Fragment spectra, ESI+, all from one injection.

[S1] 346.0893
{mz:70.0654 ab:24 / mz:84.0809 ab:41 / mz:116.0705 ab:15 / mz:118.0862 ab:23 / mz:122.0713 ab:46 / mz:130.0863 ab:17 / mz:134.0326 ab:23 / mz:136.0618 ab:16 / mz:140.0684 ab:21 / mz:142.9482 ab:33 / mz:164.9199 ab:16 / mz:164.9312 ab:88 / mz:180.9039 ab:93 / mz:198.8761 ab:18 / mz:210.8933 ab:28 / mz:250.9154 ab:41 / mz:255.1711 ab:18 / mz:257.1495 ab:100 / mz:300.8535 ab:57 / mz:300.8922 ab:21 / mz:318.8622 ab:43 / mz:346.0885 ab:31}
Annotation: Low-mass fragments fit 118.0862 C5H12NO2+, 116.0705 C5H10NO2+, 84.0809 C5H10N+, 70.0654 C4H8N+. Commonly read as 84.0809 (lysine or pipecolate immonium), 70.0654 (proline immonium), though other structures fit. No confident formula. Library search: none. Retention time: 18 s.

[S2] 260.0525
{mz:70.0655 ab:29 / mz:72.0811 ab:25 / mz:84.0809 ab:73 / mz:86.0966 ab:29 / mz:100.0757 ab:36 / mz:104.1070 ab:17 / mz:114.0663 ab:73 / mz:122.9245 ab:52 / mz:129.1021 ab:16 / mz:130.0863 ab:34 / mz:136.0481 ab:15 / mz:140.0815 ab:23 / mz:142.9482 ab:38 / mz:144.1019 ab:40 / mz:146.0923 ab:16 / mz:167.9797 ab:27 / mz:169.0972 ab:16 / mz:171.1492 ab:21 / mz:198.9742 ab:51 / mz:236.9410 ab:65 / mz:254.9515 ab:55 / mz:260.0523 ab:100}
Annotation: Best ion formula, uncertain: C8H15KNO6+. Another ion of the same compound would help confirm this. Retention time: 18 s.

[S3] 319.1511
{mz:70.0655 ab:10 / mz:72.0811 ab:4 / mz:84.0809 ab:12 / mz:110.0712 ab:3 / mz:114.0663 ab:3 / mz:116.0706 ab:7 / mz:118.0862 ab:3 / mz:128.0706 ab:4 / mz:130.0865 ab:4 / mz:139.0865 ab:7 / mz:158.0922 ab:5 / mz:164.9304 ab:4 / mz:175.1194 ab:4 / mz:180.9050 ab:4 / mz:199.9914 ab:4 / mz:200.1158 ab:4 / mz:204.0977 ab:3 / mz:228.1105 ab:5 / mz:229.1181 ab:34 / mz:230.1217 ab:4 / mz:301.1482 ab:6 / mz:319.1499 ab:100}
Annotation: Low-mass fragments fit 130.0865 C6H12NO2+, 118.0862 C5H12NO2+, 116.0706 C5H10NO2+, 84.0809 C5H10N+, 72.0811 C4H10N+, 70.0655 C4H8N+. Commonly read as 84.0809 (lysine or pipecolate immonium), 70.0655 (proline immonium), though other structures fit. No confident formula. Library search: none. Retention time: 18 s.

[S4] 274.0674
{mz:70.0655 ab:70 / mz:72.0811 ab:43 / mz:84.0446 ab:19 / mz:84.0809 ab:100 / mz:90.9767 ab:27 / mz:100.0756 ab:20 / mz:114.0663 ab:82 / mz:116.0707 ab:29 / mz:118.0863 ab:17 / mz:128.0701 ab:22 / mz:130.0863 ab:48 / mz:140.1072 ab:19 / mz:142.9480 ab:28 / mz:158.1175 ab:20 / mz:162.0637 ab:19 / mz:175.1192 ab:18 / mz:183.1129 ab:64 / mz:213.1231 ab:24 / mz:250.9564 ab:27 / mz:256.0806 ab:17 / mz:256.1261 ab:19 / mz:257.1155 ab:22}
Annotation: Low-mass fragments fit 118.0863 C5H12NO2+, 116.0707 C5H10NO2+, 84.0809 C5H10N+, 84.0446 C4H6NO+, 72.0811 C4H10N+, 70.0655 C4H8N+. Commonly read as 84.0809 (lysine or pipecolate immonium), 84.0446 (glutamate or glutamine fragment), 70.0655 (proline immonium), though other structures fit. Ranked ion formulas (unconfirmed): C10H16N3O2S2+, score 0.12. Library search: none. Retention time: 18 s.

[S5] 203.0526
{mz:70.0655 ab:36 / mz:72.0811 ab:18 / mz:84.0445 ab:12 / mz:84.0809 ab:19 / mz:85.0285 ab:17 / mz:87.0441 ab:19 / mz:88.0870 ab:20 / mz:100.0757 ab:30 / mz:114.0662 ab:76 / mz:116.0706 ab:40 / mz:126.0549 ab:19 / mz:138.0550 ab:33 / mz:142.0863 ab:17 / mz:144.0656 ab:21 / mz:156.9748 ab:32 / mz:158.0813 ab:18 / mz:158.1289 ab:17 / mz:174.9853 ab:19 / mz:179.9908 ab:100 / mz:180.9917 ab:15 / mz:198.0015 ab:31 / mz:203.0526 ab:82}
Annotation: Low-mass fragments fit 87.0441 C4H7O2+, 84.0445 C4H6NO+. No confident formula. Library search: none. Retention time: 18 s.

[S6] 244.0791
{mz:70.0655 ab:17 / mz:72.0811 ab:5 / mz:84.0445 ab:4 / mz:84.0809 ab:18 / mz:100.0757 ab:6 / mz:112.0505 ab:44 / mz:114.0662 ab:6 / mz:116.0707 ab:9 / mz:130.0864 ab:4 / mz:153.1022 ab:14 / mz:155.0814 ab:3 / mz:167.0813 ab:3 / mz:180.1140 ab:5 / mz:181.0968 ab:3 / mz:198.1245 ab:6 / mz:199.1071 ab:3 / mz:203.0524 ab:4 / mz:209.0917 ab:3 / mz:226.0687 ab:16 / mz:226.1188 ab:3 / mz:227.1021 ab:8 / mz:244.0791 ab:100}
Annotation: Likely formula C8H15NO6 ([M+Na]+, ion C8H15NNaO6+). Retention time: 19 s.

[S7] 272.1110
{mz:70.0655 ab:12 [C4H8N+] / mz:84.0809 ab:13 [C5H10N+] / mz:87.0441 ab:14 [C4H7O2+] / mz:110.0712 ab:5 / mz:114.0662 ab:20 / mz:116.0706 ab:6 / mz:122.0596 ab:7 [C7H8NO+] / mz:134.0601 ab:5 [C8H8NO+] / mz:136.0613 ab:8 [C4H10NO4+] / mz:138.0549 ab:6 [C7H8NO2+] / mz:152.0705 ab:6 [C8H10NO2+] / mz:156.0766 ab:5 / mz:168.0652 ab:7 [C8H10NO3+] / mz:181.0970 ab:6 / mz:183.1128 ab:8 / mz:198.9852 ab:19 / mz:208.0963 ab:14 / mz:224.0916 ab:16 / mz:236.0906 ab:5 / mz:254.1014 ab:22 [C10H17NNaO5+ (loss of H2O)] / mz:255.1035 ab:6 / mz:272.1117 ab:100 [C10H19NNaO6+ (precursor)]}
Annotation: Best ion formula, uncertain: C10H19NNaO6+. Another ion of the same compound would help confirm this. (p = 0.56). Retention time: 19 s.

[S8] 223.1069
{mz:55.0547 ab:38 [C4H7+] / mz:83.0493 ab:25 [C5H7O+] / mz:84.0446 ab:18 [C4H6NO+] / mz:84.0809 ab:23 [C5H10N+] / mz:86.0601 ab:14 [C4H8NO+] / mz:95.0604 ab:26 [C5H7N2+] / mz:101.0597 ab:96 [C5H9O2+] / mz:123.0552 ab:90 [C6H7N2O+] / mz:124.0393 ab:27 [C6H6NO2+ (loss of C5H9NO)] / mz:126.0549 ab:42 [C6H8NO2+ (loss of C5H7NO)] / mz:138.0550 ab:65 [C7H8NO2+ (loss of C4H7NO)] / mz:140.0815 ab:12 / mz:144.0655 ab:32 [C6H10NO3+ (loss of C5H5N)] / mz:151.1230 ab:45 [C9H15N2+ (loss of C2O3)] / mz:154.9417 ab:13 / mz:168.0655 ab:13 [C8H10NO3+ (loss of C3H5N)] / mz:172.9523 ab:35 / mz:178.1340 ab:54 / mz:186.0763 ab:19 / mz:204.0870 ab:18 / mz:206.1029 ab:18 / mz:223.1076 ab:100 [C11H15N2O3+ (precursor)]}
Annotation: Best ion formula, uncertain: C11H15N2O3+. (p = 0.53). Retention time: 19 s.

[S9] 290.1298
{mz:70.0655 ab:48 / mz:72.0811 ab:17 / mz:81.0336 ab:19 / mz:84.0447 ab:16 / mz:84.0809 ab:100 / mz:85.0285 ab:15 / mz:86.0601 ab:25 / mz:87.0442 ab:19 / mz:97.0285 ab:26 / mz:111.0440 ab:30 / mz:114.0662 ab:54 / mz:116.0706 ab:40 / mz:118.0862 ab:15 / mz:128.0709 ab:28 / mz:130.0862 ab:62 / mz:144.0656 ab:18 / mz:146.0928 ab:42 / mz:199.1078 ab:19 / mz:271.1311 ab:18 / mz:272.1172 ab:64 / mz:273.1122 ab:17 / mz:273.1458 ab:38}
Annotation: Low-mass fragments fit 87.0442 C4H7O2+, 86.0601 C4H8NO+, 85.0285 C4H5O2+, 84.0809 C5H10N+, 84.0447 C4H6NO+, 72.0811 C4H10N+, 70.0655 C4H8N+. Commonly read as 84.0809 (lysine or pipecolate immonium), 84.0447 (glutamate or glutamine fragment), 70.0655 (proline immonium), though other structures fit. No confident formula. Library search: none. Retention time: 20 s.

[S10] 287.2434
{mz:70.0654 ab:37 [C4H8N+] / mz:84.0809 ab:29 [C5H10N+] / mz:87.0441 ab:9 [C4H7O2+] / mz:100.0757 ab:100 [C5H10NO+] / mz:101.0596 ab:9 [C5H9O2+] / mz:110.0711 ab:11 [C5H8N3+] / mz:114.0663 ab:10 [C4H8N3O+] / mz:116.0707 ab:15 [C5H10NO2+] / mz:126.0549 ab:13 [C6H8NO2+] / mz:171.1492 ab:99 [C9H19N2O+] / mz:172.1530 ab:9 / mz:209.0914 ab:8 / mz:210.0760 ab:18 / mz:224.0903 ab:13 / mz:227.1029 ab:15 / mz:238.1069 ab:12 / mz:240.0854 ab:10 / mz:240.1349 ab:8 / mz:252.0859 ab:24 / mz:269.1140 ab:14 / mz:270.0974 ab:24 / mz:287.2435 ab:22 [C14H31N4O2+ (precursor)]}
Annotation: Tentatively N1,N12-Diacetylspermine, CC(=O)NCCCNCCCCNCCCNC(C)=O (C14H30N4O2, [M+H]+). A better scan would help confirm this. (p = 0.65). Retention time: 20 s.
Chance of each structure for C14H30N4O2 [M+H]+: N1,N12-Diacetylspermine, CC(=O)NCCCNCCCCNCCCNC(C)=O (0.65); other (0.35)

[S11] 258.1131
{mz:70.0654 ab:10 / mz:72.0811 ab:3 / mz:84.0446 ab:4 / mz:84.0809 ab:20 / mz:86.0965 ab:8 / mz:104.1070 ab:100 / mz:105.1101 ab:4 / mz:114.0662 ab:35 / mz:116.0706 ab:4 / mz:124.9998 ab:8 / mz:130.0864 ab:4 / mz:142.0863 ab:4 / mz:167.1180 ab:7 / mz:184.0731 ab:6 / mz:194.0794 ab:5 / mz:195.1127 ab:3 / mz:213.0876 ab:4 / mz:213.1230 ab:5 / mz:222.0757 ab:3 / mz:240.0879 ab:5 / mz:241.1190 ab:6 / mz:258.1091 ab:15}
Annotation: Low-mass fragments fit 104.1070 C5H14NO+, 86.0965 C5H12N+, 84.0809 C5H10N+, 70.0654 C4H8N+. Commonly read as 104.1070 (choline), 84.0809 (lysine or pipecolate immonium), though other structures fit. No confident formula. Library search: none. Retention time: 20 s.

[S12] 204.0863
{mz:60.0458 ab:20 / mz:70.0664 ab:28 / mz:72.0820 ab:21 / mz:84.0454 ab:37 [C4H6NO+] / mz:84.0809 ab:30 [C5H10N+] / mz:85.0285 ab:29 [C4H5O2+] / mz:87.0441 ab:37 [C4H7O2+] / mz:96.0443 ab:14 [C5H6NO+] / mz:98.0600 ab:20 [C5H8NO+] / mz:100.0756 ab:42 [C5H10NO+] / mz:114.0666 ab:26 / mz:116.0705 ab:31 [C5H10NO2+ (loss of C3H4O3)] / mz:123.0790 ab:15 / mz:126.0549 ab:65 [C6H8NO2+ (loss of C2H6O3)] / mz:130.0863 ab:16 [C6H12NO2+ (loss of C2H2O3)] / mz:138.0549 ab:100 [C7H8NO2+ (loss of CH6O3)] / mz:144.0655 ab:52 [C6H10NO3+ (loss of C2H4O2)] / mz:145.0493 ab:15 [C6H9O4+ (loss of C2H5NO)] / mz:158.0813 ab:17 [C7H12NO3+ (loss of CH2O2)] / mz:168.0655 ab:18 [C8H10NO3+ (loss of 2 H2O)] / mz:186.0756 ab:25 [C8H12NO4+ (loss of H2O)] / mz:204.0861 ab:15 [C8H14NO5+ (precursor)]}
Annotation: Likely N-acetylglucosamine, CC(=O)NC1C(O)OC(CO)C(O)C1O or a close isomer (C8H15NO6, [M+H-H2O]+). Likely class: Organooxygen compounds. (p = 0.72). Retention time: 21 s.
Chance of each structure for C8H15NO6 [M+H-H2O]+: N-acetylglucosamine, CC(=O)NC1C(O)OC(CO)C(O)C1O (0.42); N-Acetyl-D-Mannosamine, CC(=O)NC(C=O)C(O)C(O)C(O)CO (0.05); CC(=O)NC1C(O)C(O)OC(CO)C1O (0.04); other (0.49)

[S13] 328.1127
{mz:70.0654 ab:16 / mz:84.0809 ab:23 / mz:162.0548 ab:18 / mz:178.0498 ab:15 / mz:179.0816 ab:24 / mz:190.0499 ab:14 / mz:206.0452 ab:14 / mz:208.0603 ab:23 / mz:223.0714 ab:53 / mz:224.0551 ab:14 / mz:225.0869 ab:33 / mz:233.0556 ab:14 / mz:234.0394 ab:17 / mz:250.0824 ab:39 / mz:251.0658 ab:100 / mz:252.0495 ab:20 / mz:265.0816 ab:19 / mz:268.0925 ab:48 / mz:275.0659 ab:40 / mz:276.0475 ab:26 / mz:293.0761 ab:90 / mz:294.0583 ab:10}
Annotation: Likely metal adduct ion. (p = 0.56). Retention time: 21 s.

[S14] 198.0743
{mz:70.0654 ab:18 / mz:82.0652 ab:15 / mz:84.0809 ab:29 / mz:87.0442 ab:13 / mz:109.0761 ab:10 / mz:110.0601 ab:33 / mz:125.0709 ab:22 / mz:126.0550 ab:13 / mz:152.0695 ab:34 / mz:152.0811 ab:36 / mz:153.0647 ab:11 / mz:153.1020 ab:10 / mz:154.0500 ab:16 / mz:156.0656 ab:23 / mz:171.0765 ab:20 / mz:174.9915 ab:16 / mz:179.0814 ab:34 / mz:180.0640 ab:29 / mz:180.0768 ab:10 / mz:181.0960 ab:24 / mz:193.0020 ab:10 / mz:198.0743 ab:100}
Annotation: Neutral losses: H2O to 180.0640, CH2O2 to 152.0695. Low-mass fragments fit 152.0811 C7H10N3O+, 87.0442 C4H7O2+, 84.0809 C5H10N+, 82.0652 C5H8N+, 70.0654 C4H8N+. Commonly read as 84.0809 (lysine or pipecolate immonium), 70.0654 (proline immonium), though other structures fit. No confident formula. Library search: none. Retention time: 22 s.

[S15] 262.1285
{mz:70.0654 ab:28 [C4H8N+] / mz:72.0811 ab:16 [C4H10N+] / mz:84.0809 ab:100 [C5H10N+] / mz:85.0285 ab:21 [C4H5O2+] / mz:86.0965 ab:27 [C5H12N+] / mz:100.0757 ab:16 [C5H10NO+] / mz:101.0598 ab:28 [C5H9O2+] / mz:112.0757 ab:26 [C6H10NO+] / mz:116.0705 ab:14 [C5H10NO2+] / mz:118.0863 ab:18 [C5H12NO2+] / mz:128.0705 ab:14 [C6H10NO2+] / mz:130.0499 ab:18 [C5H8NO3+] / mz:130.0863 ab:60 [C6H12NO2+] / mz:144.0655 ab:17 [C6H10NO3+] / mz:198.1120 ab:14 [C10H16NO3+ (loss of CH2O2 + H2O)] / mz:203.0549 ab:15 [C8H11O6+ (loss of C3H9N)] / mz:216.0869 ab:14 [C9H14NO5+ (loss of C2H6O)] / mz:216.1228 ab:17 [C10H18NO4+ (loss of CH2O2)] / mz:226.1069 ab:14 [C11H16NO4+ (loss of 2 H2O)] / mz:244.1186 ab:63 [C11H18NO5+ (loss of H2O)] / mz:246.0871 ab:45 / mz:262.1295 ab:41 [C11H20NO6+ (precursor)]}
Annotation: Best ion formula, uncertain: C11H20NO6+. A better scan would help confirm this. (p = 0.75). Retention time: 22 s.

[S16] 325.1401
{mz:60.0561 ab:23 / mz:70.0654 ab:14 [C4H8N+] / mz:81.0337 ab:14 [C5H5O+] / mz:84.0809 ab:37 [C5H10N+] / mz:85.0285 ab:23 [C4H5O2+] / mz:86.0966 ab:9 [C5H12N+] / mz:97.0284 ab:23 [C5H5O2+] / mz:107.0491 ab:13 [C7H7O+] / mz:110.0713 ab:15 / mz:112.0506 ab:16 / mz:116.0706 ab:9 [C5H10NO2+] / mz:127.0392 ab:10 [C6H7O3+] / mz:127.0863 ab:8 [C6H11N2O+] / mz:128.0706 ab:10 [C6H10NO2+] / mz:130.0863 ab:13 [C6H12NO2+] / mz:144.0654 ab:17 [C6H10NO3+] / mz:145.0494 ab:8 [C6H9O4+] / mz:236.0918 ab:8 [C12H14NO4+ (loss of C3H7NO2)] / mz:290.1007 ab:11 [C15H16NO5+ (loss of H2O + NH3)] / mz:307.1280 ab:53 [C15H19N2O5+ (loss of H2O)] / mz:308.1121 ab:15 [C15H18NO6+ (loss of NH3)] / mz:325.1391 ab:100 [C15H21N2O6+ (precursor)]}
Annotation: Best ion formula, uncertain: C15H21N2O6+. A better scan would help confirm this. (p = 0.62). Retention time: 22 s.

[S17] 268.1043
{mz:84.0809 ab:4 [C5H10N+] / mz:136.0617 ab:100 [C5H6N5+ protonated adenine] / mz:137.0458 ab:12 [C5H5N4O+] / mz:137.0659 ab:5 / mz:140.0704 ab:3 / mz:197.0555 ab:11 [C8H9N2O4+ (loss of C2H5N3)] / mz:268.1031 ab:7 [C10H14N5O4+ (precursor)]}
Annotation: Likely Adenosine, Nc1ncnc2c1ncn2C1OC(CO)C(O)C1O (C10H13N5O4, [M+H]+). Likely class: Purine nucleosides. (p = 0.71). Retention time: 23 s.
Chance of each structure for C10H13N5O4 [M+H]+: Adenosine, Nc1ncnc2c1ncn2C1OC(CO)C(O)C1O (0.71); other (0.29)

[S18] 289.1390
{mz:70.0654 ab:48 [C4H8N+] / mz:72.0811 ab:22 [C4H10N+] / mz:84.0809 ab:58 [C5H10N+] / mz:86.0965 ab:15 [C5H12N+] / mz:116.0706 ab:35 [C5H10NO2+] / mz:129.1023 ab:13 [C6H13N2O+] / mz:130.0863 ab:16 [C6H12NO2+] / mz:148.0756 ab:14 [C9H10NO+] / mz:154.0863 ab:27 [C8H12NO2+] / mz:175.1193 ab:15 / mz:192.1017 ab:20 [C11H14NO2+ (loss of CH7NO4)] / mz:194.0811 ab:33 [C10H12NO3+ (loss of C2H9NO3)] / mz:197.0917 ab:16 [C9H13N2O3+ (loss of C3H8O3)] / mz:198.0758 ab:59 [C9H12NO4+ (loss of C3H9NO2)] / mz:208.0968 ab:45 [C11H14NO3+ (loss of CH7NO3)] / mz:210.1125 ab:27 [C11H16NO3+ (loss of CH5NO3)] / mz:236.0917 ab:71 [C12H14NO4+ (loss of 2 H2O + NH3)] / mz:254.1020 ab:100 [C12H16NO5+ (loss of H2O + NH3)] / mz:255.1060 ab:14 / mz:271.1291 ab:26 [C12H19N2O5+ (loss of H2O)] / mz:272.1118 ab:65 [C12H18NO6+ (loss of NH3)] / mz:289.1397 ab:66 [C12H21N2O6+ (precursor)]}
Annotation: Likely formula C12H20N2O6 ([M+H]+, ion C12H21N2O6+). (p = 0.73). Retention time: 23 s.

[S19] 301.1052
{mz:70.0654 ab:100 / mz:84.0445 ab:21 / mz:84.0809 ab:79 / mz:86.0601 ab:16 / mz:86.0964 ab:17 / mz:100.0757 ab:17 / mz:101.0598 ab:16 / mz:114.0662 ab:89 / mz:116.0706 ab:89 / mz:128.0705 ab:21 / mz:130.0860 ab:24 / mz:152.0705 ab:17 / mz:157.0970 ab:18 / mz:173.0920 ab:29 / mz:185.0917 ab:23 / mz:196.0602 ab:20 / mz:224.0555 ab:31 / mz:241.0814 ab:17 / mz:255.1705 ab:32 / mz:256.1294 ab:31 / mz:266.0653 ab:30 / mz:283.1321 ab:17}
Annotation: Low-mass fragments fit 116.0706 C5H10NO2+, 86.0964 C5H12N+, 86.0601 C4H8NO+, 84.0809 C5H10N+, 84.0445 C4H6NO+, 70.0654 C4H8N+. Commonly read as 86.0964 (leucine or isoleucine immonium), 84.0809 (lysine or pipecolate immonium), 84.0445 (glutamate or glutamine fragment), though other structures fit. No confident formula. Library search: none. Retention time: 24 s.

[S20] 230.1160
{mz:70.0654 ab:18 [C4H8N+] / mz:72.0810 ab:4 [C4H10N+] / mz:81.0336 ab:8 [C5H5O+] / mz:84.0808 ab:6 [C5H10N+] / mz:86.0601 ab:4 [C4H8NO+] / mz:90.0549 ab:5 [C3H8NO2+] / mz:98.0600 ab:6 [C5H8NO+] / mz:100.0756 ab:29 [C5H10NO+] / mz:114.0662 ab:13 [C4H8N3O+] / mz:114.0913 ab:4 [C6H12NO+] / mz:115.0866 ab:8 [C5H11N2O+] / mz:116.0706 ab:5 [C5H10NO2+] / mz:139.0864 ab:4 [C7H11N2O+ (loss of C2H5NO3)] / mz:141.0656 ab:4 [C6H9N2O2+ (loss of C3H7NO2)] / mz:159.0764 ab:8 [C6H11N2O3+ (loss of C3H5NO)] / mz:175.0865 ab:4 / mz:182.0811 ab:3 / mz:184.1084 ab:14 [C8H14N3O2+ (loss of CH2O2)] / mz:193.0971 ab:7 / mz:194.0817 ab:4 / mz:211.1076 ab:9 / mz:230.1143 ab:100 [C9H16N3O4+ (precursor)]}
Annotation: Likely formula C9H15N3O4 ([M+H]+, ion C9H16N3O4+). (p = 0.75). Retention time: 24 s.

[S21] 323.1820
{mz:58.0656 ab:8 [C3H8N+] / mz:60.0561 ab:100 / mz:70.0654 ab:3 / mz:72.0811 ab:3 / mz:81.0336 ab:6 [C5H5O+] / mz:84.0809 ab:10 [C5H10N+] / mz:86.0965 ab:3 / mz:112.0506 ab:2 / mz:127.0865 ab:39 [C6H11N2O+] / mz:128.0901 ab:3 / mz:130.0861 ab:3 / mz:150.0551 ab:2 / mz:176.0704 ab:3 / mz:219.0764 ab:4 [C11H11N2O3+] / mz:238.1551 ab:5 [C12H20N3O2+ (loss of C2H3N3O)] / mz:264.1339 ab:21 [C13H18N3O3+ (loss of CH5N3)] / mz:265.1371 ab:4 / mz:305.1121 ab:7}
Annotation: Best ion formula, uncertain: C14H23N6O3+. (p = 0.58). Retention time: 24 s.

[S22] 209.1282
{mz:55.0547 ab:19 [C4H7+] / mz:70.0654 ab:9 [C4H8N+] / mz:83.0492 ab:10 [C5H7O+] / mz:84.0809 ab:17 [C5H10N+] / mz:86.0965 ab:6 [C5H12N+] / mz:87.0441 ab:68 [C4H7O2+] / mz:101.0597 ab:43 [C5H9O2+] / mz:109.0760 ab:43 [C6H9N2+] / mz:110.0601 ab:18 [C6H8NO+ (loss of C5H9NO)] / mz:114.0662 ab:8 / mz:121.0648 ab:16 [C8H9O+ (loss of C3H8N2O)] / mz:123.0916 ab:52 [C7H11N2+ (loss of C4H6O2)] / mz:136.0757 ab:19 [C8H10NO+ (loss of C3H7NO)] / mz:137.0457 ab:13 / mz:137.1068 ab:6 [C8H13N2+ (loss of C3H4O2)] / mz:150.0550 ab:19 [C8H8NO2+ (loss of C3H9N)] / mz:164.0699 ab:13 [C9H10NO2+ (loss of C2H7N)] / mz:164.0818 ab:6 / mz:190.0604 ab:9 / mz:191.0809 ab:6 / mz:192.0653 ab:16 / mz:209.1278 ab:100 [C11H17N2O2+ (precursor)]}
Annotation: Best ion formula, uncertain: C11H17N2O2+. (p = 0.78). Retention time: 25 s.

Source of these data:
Sample origin: Mus musculus
Acquired on: Q Exactive
Study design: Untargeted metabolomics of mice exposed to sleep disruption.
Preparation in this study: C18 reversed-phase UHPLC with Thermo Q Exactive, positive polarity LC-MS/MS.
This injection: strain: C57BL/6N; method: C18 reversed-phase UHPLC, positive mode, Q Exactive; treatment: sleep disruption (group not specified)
Data set: ONR MouseStudy
